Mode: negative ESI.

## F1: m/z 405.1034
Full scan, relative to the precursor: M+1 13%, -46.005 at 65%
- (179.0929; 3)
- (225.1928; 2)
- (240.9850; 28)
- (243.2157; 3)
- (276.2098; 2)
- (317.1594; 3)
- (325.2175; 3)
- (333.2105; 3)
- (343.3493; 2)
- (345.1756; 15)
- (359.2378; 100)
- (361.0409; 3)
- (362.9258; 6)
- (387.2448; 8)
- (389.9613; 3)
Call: Tentative composition C16H21O12-. Another ion of the same compound would help confirm this. Some main peaks are unassigned, so the spectrum may be mixed. Retention 1936 s. Energy setting: 35.

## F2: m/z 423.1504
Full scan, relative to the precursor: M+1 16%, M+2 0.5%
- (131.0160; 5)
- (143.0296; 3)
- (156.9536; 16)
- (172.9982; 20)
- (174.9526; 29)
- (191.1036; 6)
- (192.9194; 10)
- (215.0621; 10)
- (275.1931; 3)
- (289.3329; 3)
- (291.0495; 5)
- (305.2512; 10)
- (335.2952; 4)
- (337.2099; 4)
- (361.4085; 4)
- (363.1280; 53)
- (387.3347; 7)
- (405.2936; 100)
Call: Tentative composition C17H27O12-. Some main peaks are unassigned, so the spectrum may be mixed. Retention 1937 s. Energy setting: 35.

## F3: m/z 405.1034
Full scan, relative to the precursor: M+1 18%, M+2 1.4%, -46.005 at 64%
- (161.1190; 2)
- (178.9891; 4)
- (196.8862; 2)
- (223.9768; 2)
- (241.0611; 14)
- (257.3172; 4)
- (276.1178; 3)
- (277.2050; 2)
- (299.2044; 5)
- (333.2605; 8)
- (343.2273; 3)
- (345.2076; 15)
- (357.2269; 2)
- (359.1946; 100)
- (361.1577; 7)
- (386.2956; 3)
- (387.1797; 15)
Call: Tentative composition C16H21O12-. Another ion of the same compound would help confirm this. Some main peaks are unassigned, so the spectrum may be mixed. Retention 1938 s. Energy setting: 35.

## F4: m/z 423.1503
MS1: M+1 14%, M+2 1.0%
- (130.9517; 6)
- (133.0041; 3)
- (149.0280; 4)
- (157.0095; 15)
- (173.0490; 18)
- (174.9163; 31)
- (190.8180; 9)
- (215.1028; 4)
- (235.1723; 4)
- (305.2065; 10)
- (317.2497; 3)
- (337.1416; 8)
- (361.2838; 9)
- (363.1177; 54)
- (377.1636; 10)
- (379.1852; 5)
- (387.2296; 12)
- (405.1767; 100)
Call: The ion is C17H27O12-. A better scan would help confirm this. Some main peaks are unassigned, so the spectrum may be mixed. Retention 1939 s. Energy setting: 35.

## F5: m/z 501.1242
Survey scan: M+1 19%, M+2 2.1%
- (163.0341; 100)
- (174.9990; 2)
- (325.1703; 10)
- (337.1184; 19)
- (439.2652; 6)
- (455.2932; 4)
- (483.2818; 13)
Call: The ion is C21H25O14-. A better scan would help confirm this. Some main peaks are unassigned, so the spectrum may be mixed. Retention 1939 s. Energy setting: 35.

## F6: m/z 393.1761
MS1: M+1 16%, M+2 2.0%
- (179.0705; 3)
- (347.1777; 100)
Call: Tentative composition C17H29O10-. Some main peaks are unassigned, so the spectrum may be mixed. Retention 1939 s. Energy setting: 35.

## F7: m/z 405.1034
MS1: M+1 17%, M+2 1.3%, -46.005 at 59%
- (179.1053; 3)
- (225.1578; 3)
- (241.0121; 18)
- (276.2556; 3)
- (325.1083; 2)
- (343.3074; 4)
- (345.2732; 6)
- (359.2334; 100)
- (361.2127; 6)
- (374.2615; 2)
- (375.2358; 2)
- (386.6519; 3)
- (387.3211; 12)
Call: Tentative composition C16H21O12-. Another ion of the same compound would help confirm this. Some main peaks are unassigned, so the spectrum may be mixed. Retention 1939 s. Energy setting: 35.

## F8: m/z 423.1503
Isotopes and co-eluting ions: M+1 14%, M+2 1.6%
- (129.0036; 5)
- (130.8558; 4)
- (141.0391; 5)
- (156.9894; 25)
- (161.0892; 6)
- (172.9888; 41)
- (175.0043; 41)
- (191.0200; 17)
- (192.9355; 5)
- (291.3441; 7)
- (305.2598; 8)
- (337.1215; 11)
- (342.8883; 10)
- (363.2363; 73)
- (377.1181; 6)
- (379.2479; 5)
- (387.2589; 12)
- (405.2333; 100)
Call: The ion is C17H27O12-. A better scan would help confirm this. Some main peaks are unassigned, so the spectrum may be mixed. Retention 1941 s. Energy setting: 35.

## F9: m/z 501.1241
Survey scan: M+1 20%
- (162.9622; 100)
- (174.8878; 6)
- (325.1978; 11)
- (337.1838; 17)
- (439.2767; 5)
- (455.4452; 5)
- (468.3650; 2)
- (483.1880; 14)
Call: The ion is C21H25O14-. A better scan would help confirm this. Some main peaks are unassigned, so the spectrum may be mixed. Retention 1941 s. Energy setting: 35.

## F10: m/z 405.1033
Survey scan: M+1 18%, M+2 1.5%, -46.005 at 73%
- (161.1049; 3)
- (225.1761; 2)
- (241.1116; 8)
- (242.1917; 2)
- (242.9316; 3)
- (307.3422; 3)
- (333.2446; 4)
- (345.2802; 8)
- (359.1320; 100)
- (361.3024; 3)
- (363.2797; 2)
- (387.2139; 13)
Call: Tentative composition C16H21O12-. Another ion of the same compound would help confirm this. Some main peaks are unassigned, so the spectrum may be mixed. Retention 1941 s. Energy setting: 35.

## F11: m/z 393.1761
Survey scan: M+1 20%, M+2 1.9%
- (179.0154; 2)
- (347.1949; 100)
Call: Tentative composition C17H29O10-. A better scan would help confirm this. Some main peaks are unassigned, so the spectrum may be mixed. Retention 1941 s. Energy setting: 35.

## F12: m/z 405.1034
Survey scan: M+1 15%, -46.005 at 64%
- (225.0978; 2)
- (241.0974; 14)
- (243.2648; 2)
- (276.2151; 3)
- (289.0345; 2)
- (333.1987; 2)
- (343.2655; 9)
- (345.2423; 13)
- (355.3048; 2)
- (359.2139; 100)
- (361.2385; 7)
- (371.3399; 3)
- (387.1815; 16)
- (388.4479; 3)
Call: Tentative composition C16H21O12-. Another ion of the same compound would help confirm this. Some main peaks are unassigned, so the spectrum may be mixed. Retention 1943 s. Energy setting: 35.

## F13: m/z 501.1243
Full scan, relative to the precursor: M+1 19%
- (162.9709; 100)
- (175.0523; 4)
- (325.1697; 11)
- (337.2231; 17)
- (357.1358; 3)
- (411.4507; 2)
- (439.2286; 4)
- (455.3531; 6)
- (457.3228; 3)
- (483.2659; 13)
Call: The ion is C21H25O14-. A better scan would help confirm this. Some main peaks are unassigned, so the spectrum may be mixed. Retention 1943 s. Energy setting: 35.

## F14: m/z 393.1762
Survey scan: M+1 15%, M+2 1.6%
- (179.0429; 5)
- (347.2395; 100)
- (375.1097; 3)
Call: The ion is C17H29O10-. A better scan would help confirm this. Some main peaks are unassigned, so the spectrum may be mixed. Retention 1944 s. Energy setting: 35.

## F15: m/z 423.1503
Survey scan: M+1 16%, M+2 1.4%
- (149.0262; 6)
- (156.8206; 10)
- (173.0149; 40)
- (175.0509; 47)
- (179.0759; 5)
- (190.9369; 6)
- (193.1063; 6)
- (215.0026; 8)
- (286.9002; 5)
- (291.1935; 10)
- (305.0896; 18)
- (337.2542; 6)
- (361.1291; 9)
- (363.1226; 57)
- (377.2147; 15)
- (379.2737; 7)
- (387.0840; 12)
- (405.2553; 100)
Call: The ion is C17H27O12-. A better scan would help confirm this. Some main peaks are unassigned, so the spectrum may be mixed. Retention 1945 s. Energy setting: 35.

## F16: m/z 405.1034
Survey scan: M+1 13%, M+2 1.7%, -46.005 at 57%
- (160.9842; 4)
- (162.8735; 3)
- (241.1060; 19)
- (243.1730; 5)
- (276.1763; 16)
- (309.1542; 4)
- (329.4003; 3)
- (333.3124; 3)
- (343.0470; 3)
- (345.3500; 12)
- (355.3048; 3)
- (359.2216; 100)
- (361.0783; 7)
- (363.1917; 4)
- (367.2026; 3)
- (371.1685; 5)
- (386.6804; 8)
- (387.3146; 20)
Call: Tentative composition C16H21O12-. Another ion of the same compound would help confirm this. Some main peaks are unassigned, so the spectrum may be mixed. Retention 1945 s. Energy setting: 35.

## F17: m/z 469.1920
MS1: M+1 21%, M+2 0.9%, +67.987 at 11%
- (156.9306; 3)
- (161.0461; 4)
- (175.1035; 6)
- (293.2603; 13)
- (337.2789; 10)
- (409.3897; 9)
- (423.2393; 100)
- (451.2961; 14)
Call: The ion is C19H33O13-. A better scan would help confirm this. Some main peaks are unassigned, so the spectrum may be mixed. Retention 1946 s. Energy setting: 35.

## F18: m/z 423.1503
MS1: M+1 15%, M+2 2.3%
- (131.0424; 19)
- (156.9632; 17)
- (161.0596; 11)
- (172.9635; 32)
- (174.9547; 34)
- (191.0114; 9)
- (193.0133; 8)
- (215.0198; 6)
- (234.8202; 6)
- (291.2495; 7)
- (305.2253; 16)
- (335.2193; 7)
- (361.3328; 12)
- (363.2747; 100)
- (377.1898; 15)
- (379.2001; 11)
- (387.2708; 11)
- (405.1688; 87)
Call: The ion is C17H27O12-. A better scan would help confirm this. Some main peaks are unassigned, so the spectrum may be mixed. Retention 1947 s. Energy setting: 35.

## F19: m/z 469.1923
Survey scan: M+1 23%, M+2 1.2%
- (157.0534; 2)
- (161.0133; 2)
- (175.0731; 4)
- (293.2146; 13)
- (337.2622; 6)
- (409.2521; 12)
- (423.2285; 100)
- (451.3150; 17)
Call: The ion is C19H33O13-. A better scan would help confirm this. Some main peaks are unassigned, so the spectrum may be mixed. Retention 1947 s. Energy setting: 35.

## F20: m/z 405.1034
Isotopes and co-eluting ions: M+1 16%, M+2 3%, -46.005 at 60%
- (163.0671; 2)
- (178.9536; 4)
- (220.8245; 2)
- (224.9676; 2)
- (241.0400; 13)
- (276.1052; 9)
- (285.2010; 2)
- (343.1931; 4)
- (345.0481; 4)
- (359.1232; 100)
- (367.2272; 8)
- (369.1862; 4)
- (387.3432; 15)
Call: The ion is C16H21O12-. Another ion of the same compound would help confirm this. Some main peaks are unassigned, so the spectrum may be mixed. Retention 1947 s. Energy setting: 35.

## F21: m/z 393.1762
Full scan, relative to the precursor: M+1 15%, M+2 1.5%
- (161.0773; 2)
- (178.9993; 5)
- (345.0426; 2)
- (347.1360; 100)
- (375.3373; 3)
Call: The ion is C17H29O10-. A better scan would help confirm this. Retention 1948 s. Energy setting: 35.
Annotated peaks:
  m/z 347.1360 C15H23O9- (loss of C2H6O)

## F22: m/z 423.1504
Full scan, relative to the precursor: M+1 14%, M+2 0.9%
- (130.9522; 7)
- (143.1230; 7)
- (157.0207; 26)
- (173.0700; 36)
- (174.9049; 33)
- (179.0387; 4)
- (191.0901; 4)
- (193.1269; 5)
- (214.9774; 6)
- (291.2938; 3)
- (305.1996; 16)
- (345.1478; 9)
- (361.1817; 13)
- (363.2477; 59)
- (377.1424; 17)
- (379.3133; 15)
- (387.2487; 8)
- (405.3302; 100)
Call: The ion is C17H27O12-. A better scan would help confirm this. Some main peaks are unassigned, so the spectrum may be mixed. Retention 1949 s. Energy setting: 35.

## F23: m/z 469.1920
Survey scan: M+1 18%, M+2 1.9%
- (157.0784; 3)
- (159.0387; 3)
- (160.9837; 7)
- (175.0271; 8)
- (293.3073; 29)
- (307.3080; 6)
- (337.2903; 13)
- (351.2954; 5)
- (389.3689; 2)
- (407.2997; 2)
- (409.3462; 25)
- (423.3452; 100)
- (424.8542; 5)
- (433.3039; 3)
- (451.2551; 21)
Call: The ion is C19H33O13-. A better scan would help confirm this. Some main peaks are unassigned, so the spectrum may be mixed. Retention 1949 s. Energy setting: 35.

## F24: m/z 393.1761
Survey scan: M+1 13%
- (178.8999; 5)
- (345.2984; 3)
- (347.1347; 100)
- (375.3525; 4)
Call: The ion is C17H29O10-. A better scan would help confirm this. Retention 1950 s. Energy setting: 35.
Annotated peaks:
  m/z 347.1347 C15H23O9- (loss of C2H6O)

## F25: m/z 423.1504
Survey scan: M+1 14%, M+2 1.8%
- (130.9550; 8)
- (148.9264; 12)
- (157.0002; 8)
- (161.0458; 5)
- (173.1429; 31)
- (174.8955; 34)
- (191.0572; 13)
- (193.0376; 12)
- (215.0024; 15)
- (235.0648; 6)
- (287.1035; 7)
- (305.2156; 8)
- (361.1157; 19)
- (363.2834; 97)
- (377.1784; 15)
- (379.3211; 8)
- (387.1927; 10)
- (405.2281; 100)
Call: The ion is C17H27O12-. A better scan would help confirm this. Some main peaks are unassigned, so the spectrum may be mixed. Retention 1950 s. Energy setting: 35.

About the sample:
Listed for the study as a whole: Petroselinum crispum, blank sample
Mass spectrometer: LTQ-FT (Thermo Fisher Scientific)
Sample metadata: treatment: cultivation shelf grown; organism: Petroselinum crispum; cultivar: Paramount
Title: LC-MS analysis of parsley
